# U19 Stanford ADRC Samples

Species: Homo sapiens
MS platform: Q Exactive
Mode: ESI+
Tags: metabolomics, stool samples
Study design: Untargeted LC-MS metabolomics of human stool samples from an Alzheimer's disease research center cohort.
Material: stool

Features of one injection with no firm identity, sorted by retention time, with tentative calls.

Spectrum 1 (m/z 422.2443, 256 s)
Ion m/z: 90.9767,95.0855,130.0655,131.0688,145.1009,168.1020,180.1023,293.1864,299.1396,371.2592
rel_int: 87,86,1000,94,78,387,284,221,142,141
Ion C25H32N3O3+, likely [M+H]+ of C25H31N3O3; structure open.

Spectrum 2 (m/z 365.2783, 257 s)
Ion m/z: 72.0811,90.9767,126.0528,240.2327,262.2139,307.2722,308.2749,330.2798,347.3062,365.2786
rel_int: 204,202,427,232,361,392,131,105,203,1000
Tentatively Lauramidopropyl betaine, CCCCCCCCCCCC(=O)NCCC[N+](C)(C)CC(=O)[O-] or a related isomer (C19H38N2O3, [M+Na]+). Likely class: Carboxylic acids and derivatives.
Chance of each structure for C19H38N2O3 [M+Na]+: 0.58 Lauramidopropyl betaine, CCCCCCCCCCCC(=O)NCCC[N+](C)(C)CC(=O)[O-]; 0.42 not listed

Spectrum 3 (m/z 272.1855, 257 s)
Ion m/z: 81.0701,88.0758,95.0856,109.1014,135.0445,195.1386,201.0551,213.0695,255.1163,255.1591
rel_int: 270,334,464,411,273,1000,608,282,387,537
Neutral losses: NH3 to 255.1591. Best ion formula, uncertain: C14H26NO4+.

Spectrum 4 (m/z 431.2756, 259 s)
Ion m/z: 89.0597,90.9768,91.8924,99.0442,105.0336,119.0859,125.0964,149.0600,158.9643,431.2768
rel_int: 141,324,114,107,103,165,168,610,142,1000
Fragments with one fitting formula: 125.0964 C8H13O+, 119.0859 C9H11+, 99.0442 C5H7O2+, 89.0597 C4H9O2+. Often a marker: 89.0597 (polyethylene glycol unit); isomers are possible. Formula: undetermined. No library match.

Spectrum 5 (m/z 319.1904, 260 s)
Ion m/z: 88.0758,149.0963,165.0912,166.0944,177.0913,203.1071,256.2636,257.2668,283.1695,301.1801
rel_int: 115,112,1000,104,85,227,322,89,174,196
Neutral losses: H2O to 301.1801, 2 H2O to 283.1695. Ion C19H27O4+, likely [M+H]+ of C19H26O4; structure open.
Chance of each structure for C19H26O4 [M+H]+: 0.12 Cc1c(C)c2c(c(C)c1O)C=CC(C)(CCCC(C)C(=O)O)O2 (in silico); 0.88 not listed

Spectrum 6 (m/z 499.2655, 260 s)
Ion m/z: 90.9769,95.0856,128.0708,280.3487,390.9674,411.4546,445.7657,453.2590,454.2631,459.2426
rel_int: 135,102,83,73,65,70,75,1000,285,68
Neutral losses: CH2O2 to 453.2590. Fragments with one fitting formula: 128.0708 C6H10NO2+, 95.0856 C7H11+. Ranked ion formulas (unconfirmed): C24H39N2O9+ (49% of fragment height). The first would be C24H38N2O9 as [M+H]+. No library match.

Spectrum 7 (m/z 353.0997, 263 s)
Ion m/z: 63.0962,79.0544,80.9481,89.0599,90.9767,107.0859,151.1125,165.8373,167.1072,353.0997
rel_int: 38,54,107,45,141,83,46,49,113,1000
Best ion formula, uncertain: C18H18NaO6+.

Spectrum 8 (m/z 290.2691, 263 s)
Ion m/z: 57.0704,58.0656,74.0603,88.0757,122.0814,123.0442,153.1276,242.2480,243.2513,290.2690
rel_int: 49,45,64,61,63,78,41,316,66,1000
Best ion formula, uncertain: C16H36NO3+.
Chance of each structure for C16H32O3 [M+NH4]+: 0.10 16-hydroxypalmitic acid, O=C(O)CCCCCCCCCCCCCCCO; 0.05 hydroxyhexadecanoate, CCCCCCCCCCCCCCC(O)C(=O)O; 0.85 not listed

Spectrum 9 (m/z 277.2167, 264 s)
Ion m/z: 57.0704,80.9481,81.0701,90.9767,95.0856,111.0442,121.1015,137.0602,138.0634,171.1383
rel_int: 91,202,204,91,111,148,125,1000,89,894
Ion formula C18H29O2+; adduct and structure open. A better scan would help confirm this.

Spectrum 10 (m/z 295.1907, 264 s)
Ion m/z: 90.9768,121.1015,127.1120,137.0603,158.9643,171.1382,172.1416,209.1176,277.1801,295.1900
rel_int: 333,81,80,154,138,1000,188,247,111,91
Neutral losses: H2O to 277.1801. Ion C17H27O4+, likely [M+H]+ of C17H26O4; structure open.

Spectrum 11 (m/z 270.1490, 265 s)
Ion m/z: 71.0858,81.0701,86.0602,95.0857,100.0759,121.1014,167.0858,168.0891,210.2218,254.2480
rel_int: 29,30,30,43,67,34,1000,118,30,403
Ion C17H20NO2+, likely [M+NH4]+ of C17H16O2; structure open.

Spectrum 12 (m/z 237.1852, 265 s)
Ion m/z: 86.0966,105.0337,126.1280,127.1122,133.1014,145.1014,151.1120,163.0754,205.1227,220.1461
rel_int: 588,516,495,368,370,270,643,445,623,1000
Fragments with one fitting formula: 151.1120 C10H15O+, 133.1014 C10H13+, 127.1122 C8H15O+, 86.0966 C5H12N+. Often a marker: 86.0966 (leucine or isoleucine immonium); isomers are possible. Formula: undetermined. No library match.

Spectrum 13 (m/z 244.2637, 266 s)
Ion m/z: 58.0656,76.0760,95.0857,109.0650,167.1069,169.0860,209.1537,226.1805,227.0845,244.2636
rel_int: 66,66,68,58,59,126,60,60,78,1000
Ion C15H34NO+, likely [M+H]+ of C15H33NO; structure open.

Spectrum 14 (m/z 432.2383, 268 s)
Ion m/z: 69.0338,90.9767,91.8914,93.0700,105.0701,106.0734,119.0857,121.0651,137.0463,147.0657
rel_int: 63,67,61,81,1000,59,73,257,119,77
Best ion formula, uncertain: C24H34NO6+. A better scan would help confirm this.

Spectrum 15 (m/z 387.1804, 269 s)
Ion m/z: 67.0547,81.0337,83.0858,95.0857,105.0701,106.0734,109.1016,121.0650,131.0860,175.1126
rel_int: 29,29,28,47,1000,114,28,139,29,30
Ion C22H27O6+, likely [M+H]+ of C22H26O6; structure open.
Chance of each structure for C22H26O6 [M+H]+: 0.51 Cc1ccc(C2OC3COC(c4ccc(C)cc4)OC3C(C(O)CO)O2)cc1; 0.05 Cc1ccc(C2OCC(C3OC(c4ccc(C)cc4)OC3C(O)CO)O2)cc1; 0.04 Cc1ccc(C2OCC(C(O)C(O)C3COC(c4ccc(C)cc4)O3)O2)cc1; 0.40 not listed

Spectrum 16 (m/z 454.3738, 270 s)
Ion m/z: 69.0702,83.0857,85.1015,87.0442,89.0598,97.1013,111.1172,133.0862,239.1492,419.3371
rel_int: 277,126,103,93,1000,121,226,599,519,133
Neutral losses: H2O + NH3 to 419.3371. Tentatively CCCCCCCCCCCOCCOCCOCCOCCOCCOCCO or a related isomer (C23H48O7, [M+NH4]+).

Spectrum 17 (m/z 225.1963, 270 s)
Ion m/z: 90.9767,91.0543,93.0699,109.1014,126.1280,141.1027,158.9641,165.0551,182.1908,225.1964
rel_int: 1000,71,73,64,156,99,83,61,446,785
Neutral losses: HNCO to 182.1908. Best ion formula, uncertain: C13H25N2O+. The call may need more than this one scan.

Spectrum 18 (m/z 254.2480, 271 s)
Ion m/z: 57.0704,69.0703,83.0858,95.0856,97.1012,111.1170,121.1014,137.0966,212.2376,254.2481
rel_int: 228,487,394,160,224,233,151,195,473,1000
Neutral losses: C2H2O to 212.2376. Ion C16H32NO+, likely [M+H]+ of C16H31NO; structure open.
Chance of each structure for C16H31NO [M+H]+: 0.22 N-[(E)-tetradec-2-enyl]acetamide, CCCCCCCCCCCC=CCNC(C)=O; 0.78 not listed

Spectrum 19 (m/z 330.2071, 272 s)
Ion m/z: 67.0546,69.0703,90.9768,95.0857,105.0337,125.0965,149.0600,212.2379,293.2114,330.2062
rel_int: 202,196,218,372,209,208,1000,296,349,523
Ion formula C20H28NO3+; adduct and structure open. A better scan would help confirm this.

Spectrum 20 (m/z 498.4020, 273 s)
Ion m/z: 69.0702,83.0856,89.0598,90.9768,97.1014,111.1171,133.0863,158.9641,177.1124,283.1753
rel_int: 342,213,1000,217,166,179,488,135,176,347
Tentatively CCCCCCCCCCCOCCOCCOCCOCCOCCOCCOCCO or a related isomer (C25H52O8, [M+NH4]+).
Chance of each structure for C25H52O8 [M+NH4]+: 0.10 CCCCCCCCCCCC(O)COCCOCCOCCOCCOCCOCCO (in silico); 0.04 CCCCCCCCCCCOCCOCCOCCOCCOCCOCCOCCO; 0.86 not listed

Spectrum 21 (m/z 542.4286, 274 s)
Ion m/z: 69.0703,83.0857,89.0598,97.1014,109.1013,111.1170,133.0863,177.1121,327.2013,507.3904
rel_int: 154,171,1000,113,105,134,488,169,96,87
Ion C27H60NO9+, likely [M+NH4]+ of C27H56O9; structure open. A better scan would help confirm this.
Chance of each structure for C27H56O9 [M+NH4]+: 0.07 CCCCCCCCCCCC(O)COCCOCCOCCOCCOCCOCCOCCO (in silico); 0.04 CCCCCCCCCCCCOCOCCOCCOCCOCCOCCOCCOCCO; 0.89 not listed

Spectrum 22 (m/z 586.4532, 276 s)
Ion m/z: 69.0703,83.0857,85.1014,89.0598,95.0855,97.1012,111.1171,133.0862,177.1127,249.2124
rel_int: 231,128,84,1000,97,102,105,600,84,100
Tentatively CCCCCCCCCCCOCCOCCOCCOCCOCCOCCOCCOCCOCCO or a related isomer (C29H60O10, [M+NH4]+).
Chance of each structure for C29H60O10 [M+NH4]+: 0.11 CCCCCCCCCCCC(O)COCCOCCOCCOCCOCCOCCOCCOCCO (in silico); 0.05 CCCCCCCCCCCOCCOCCOCCOCCOCCOCCOCCOCCOCCO; 0.84 not listed

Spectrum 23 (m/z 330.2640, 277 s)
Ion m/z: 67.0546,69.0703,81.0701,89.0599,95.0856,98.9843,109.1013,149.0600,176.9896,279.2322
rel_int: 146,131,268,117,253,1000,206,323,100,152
Ion C18H36NO4+, likely [M+NH4]+ of C18H32O4; structure open.

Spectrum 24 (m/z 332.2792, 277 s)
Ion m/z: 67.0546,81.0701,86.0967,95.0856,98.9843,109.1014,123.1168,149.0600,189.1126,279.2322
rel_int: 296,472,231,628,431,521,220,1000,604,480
Best ion formula, uncertain: C18H38NO4+.

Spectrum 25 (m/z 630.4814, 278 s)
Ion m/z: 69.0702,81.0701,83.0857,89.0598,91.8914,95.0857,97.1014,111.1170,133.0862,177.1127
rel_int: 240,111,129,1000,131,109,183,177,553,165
Tentatively CCCCCCCCCCCOCCOCCOCCOCCOCCOCCOCCOCCOCCOCCO or a related isomer (C31H64O11, [M+NH4]+).
Chance of each structure for C31H64O11 [M+NH4]+: 0.07 CCCCCCCCCCCC(O)COCCOCCOCCOCCOCCOCCOCCOCCOCCO (in silico); 0.03 CCCCCCCCCCCOCCOCCOCCOCCOCCOCCOCCOCCOCCOCCO; 0.90 not listed

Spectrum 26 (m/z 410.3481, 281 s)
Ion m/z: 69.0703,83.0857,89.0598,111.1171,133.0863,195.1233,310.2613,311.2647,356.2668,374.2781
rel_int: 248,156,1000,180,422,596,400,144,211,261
Ion C21H48NO6+, likely [M+NH4]+ of C21H44O6; structure open. A better scan would help confirm this.

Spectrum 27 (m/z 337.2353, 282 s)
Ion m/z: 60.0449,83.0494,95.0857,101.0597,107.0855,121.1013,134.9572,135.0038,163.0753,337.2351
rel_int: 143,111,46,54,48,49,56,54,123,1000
Best ion formula, uncertain: C18H34NaO4+.

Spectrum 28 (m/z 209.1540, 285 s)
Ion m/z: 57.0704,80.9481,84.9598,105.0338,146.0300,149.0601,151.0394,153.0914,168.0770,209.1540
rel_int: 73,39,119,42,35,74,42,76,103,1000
Neutral losses: C4H8 to 153.0914. Ion formula C13H21O2+; adduct and structure open. This ion alone may not settle the call.

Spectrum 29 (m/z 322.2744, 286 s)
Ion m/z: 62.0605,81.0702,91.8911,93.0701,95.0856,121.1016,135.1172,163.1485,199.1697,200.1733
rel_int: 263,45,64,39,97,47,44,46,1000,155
A weak lead: NAE 18:3, C20H35NO2, [M+H]+.

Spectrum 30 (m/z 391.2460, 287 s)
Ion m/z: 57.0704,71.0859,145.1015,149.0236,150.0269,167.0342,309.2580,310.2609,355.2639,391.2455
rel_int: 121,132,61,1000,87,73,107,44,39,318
Ion C21H36NaO5+, likely [M+Na]+ of C21H36O5; structure open. A better scan would help confirm this.

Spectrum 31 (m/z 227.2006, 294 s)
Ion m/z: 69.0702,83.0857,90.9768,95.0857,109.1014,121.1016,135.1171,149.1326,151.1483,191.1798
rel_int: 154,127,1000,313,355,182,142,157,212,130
Neutral losses: 2 H2O to 191.1798. Ion C14H27O2+, likely [M+H]+ of C14H26O2; structure open.

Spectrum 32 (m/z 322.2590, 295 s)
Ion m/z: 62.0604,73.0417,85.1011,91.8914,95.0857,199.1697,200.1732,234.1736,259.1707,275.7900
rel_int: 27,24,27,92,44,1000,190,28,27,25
Ion C16H36NO5+, likely [M+NH4]+ of C16H32O5; structure open. Much of the strong signal is not assigned to this ion.

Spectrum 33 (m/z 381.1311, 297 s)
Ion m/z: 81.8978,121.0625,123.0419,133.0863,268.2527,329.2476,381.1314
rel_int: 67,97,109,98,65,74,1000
Best ion formula, uncertain: C20H22NaO6+.
Chance of each structure for C20H22O6 [M+Na]+: 0.07 COc1ccc(CC2COc3cc(OC)c(OC)c(OC)c3C2=O)cc1; 0.03 COc1ccccc1CC1COc2cc(OC)c(OC)c(OC)c2C1=O (in silico); 0.90 not listed

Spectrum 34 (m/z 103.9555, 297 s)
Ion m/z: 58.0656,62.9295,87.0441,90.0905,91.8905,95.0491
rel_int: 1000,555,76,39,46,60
Formula: undetermined. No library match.
